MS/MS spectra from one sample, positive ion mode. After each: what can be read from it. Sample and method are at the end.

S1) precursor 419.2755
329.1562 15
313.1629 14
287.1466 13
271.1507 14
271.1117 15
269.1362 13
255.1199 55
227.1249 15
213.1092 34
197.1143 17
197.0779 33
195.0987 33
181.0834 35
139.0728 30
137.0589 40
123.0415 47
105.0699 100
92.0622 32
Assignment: Small ions: 105.0699 C8H9+. Formula: undetermined. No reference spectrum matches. Retention time: 5.0 min.

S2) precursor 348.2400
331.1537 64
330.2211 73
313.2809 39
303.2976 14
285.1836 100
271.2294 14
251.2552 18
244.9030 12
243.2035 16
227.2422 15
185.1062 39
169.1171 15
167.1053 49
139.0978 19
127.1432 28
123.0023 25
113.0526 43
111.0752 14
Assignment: Best ion formula, uncertain: C17H34NO6+. This scan alone may not settle the call. Some main peaks are unassigned, so the spectrum may be mixed. Retention time: 5.1 min.

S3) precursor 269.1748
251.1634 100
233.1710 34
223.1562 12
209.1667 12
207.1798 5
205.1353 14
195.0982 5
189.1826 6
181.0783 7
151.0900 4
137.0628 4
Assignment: Best ion formula, uncertain: C15H25O4+. (p = 0.57). Retention time: 5.2 min.
Peaks:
  m/z 251.1634 C15H23O3+ loss of H2O

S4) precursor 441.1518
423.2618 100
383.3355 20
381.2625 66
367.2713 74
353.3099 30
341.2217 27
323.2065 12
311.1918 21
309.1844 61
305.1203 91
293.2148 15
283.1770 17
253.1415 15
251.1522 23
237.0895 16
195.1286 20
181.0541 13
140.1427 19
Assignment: The ion is C22H26NaO8+. This scan alone may not settle the call. Retention time: 5.4 min.

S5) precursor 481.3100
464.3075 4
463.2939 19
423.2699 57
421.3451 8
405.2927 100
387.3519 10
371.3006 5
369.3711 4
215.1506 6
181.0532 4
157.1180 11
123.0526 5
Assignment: Ranked ion formulas (unconfirmed): C26H45N2O4S+ (score 0.08, explains 69%). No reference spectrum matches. Retention time: 5.6 min.

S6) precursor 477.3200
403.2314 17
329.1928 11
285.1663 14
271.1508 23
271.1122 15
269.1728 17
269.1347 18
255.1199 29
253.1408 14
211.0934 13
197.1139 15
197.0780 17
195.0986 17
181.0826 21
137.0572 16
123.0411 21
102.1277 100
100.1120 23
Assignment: Small ions: 102.1277 C6H16N+, 100.1120 C6H14N+. Formula: undetermined. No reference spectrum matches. Retention time: 5.6 min.

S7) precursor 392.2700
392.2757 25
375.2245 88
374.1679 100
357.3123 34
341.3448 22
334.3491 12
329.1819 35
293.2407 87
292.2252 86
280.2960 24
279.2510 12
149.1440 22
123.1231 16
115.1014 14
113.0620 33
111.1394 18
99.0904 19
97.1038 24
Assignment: Formula: undetermined. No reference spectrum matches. Retention time: 5.7 min.

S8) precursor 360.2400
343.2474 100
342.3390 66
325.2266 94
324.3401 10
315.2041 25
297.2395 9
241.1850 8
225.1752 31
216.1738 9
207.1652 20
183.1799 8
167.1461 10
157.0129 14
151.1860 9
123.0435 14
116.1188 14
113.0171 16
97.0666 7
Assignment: Small ions: 116.1188 C5H14N3+. Formula: undetermined. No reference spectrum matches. Retention time: 5.8 min.

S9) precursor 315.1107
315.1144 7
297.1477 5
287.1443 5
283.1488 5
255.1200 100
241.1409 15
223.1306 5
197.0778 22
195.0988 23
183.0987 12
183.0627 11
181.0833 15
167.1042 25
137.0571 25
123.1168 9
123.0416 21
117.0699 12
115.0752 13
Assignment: Small ions: 123.1168 C9H15+, 117.0699 C9H9+. Formula: undetermined. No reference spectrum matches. Retention time: 5.9 min.

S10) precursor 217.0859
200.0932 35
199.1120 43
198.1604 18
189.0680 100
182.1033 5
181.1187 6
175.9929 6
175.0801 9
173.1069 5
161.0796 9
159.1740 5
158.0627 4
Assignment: The ion is C13H13O3+. This scan alone may not settle the call. Some main peaks are unassigned, so the spectrum may be mixed. Retention time: 5.9 min.

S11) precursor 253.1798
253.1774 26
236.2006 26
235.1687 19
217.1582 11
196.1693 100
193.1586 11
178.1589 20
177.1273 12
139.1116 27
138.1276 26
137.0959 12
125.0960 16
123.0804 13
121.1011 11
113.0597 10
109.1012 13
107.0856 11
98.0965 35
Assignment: C15H25O3+; most likely C15H24O3 as [M+H]+. No structure assigned. Retention time: 6.0 min.

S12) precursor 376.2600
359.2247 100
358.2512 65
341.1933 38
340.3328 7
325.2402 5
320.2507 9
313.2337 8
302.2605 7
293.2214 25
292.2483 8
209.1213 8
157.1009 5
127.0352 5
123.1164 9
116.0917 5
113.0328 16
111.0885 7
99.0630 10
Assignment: Precursor loses H2O to 358.2512. Small ions: 157.1009 C12H13+, 123.1164 C9H15+. Formula: undetermined. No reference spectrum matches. Retention time: 6.0 min.

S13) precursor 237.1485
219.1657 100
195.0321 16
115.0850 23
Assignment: The ion is C14H21O3+. This scan alone may not settle the call. Some main peaks are unassigned, so the spectrum may be mixed. Retention time: 6.6 min.

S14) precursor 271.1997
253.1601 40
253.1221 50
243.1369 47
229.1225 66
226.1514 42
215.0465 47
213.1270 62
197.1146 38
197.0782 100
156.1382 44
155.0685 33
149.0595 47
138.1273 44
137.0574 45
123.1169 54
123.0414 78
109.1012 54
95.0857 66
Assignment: Small ions: 138.1273 C9H16N+, 123.1169 C9H15+, 109.1012 C8H13+, 95.0857 C7H11+. Formula: undetermined. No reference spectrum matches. Retention time: 6.6 min.

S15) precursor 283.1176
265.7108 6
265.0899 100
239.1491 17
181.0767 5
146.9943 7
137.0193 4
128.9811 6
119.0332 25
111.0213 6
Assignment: Best ion formula, uncertain: C14H19O6+. This scan alone may not settle the call. Some main peaks are unassigned, so the spectrum may be mixed. Retention time: 6.7 min.

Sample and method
Sample origin: Homo sapiens
MS platform: LTQ Orbitrap Velos
Material: primary human airway epithelial cells
Treatment: mock infection
Extract: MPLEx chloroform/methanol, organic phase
Method: lipidomics, positive mode, LTQ Orbitrap Velos, HSS T3 column
Time: 36 h
Data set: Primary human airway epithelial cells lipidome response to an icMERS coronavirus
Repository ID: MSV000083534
